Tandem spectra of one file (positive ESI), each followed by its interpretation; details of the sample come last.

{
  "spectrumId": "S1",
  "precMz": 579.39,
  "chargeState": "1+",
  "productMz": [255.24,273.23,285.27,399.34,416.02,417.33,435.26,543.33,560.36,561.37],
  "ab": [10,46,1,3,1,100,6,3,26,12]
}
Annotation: Ion formula probably C33H55O8+. This spectrum alone may not be enough to confirm it. Elutes at 380 s. Energy setting: 35.

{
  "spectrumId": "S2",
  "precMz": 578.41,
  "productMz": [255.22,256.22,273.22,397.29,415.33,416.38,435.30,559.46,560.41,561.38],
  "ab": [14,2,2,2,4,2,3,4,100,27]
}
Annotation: Ion formula probably C33H56NO7+. This spectrum alone may not be enough to confirm it. Elutes at 386 s. Energy setting: 35.

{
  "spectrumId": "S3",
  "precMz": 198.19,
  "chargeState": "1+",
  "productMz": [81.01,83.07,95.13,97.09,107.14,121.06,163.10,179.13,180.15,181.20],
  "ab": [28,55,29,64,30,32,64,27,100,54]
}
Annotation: Ion formula probably C12H24NO+. This spectrum alone may not be enough to confirm it. Elutes at 401 s. Energy setting: 35.

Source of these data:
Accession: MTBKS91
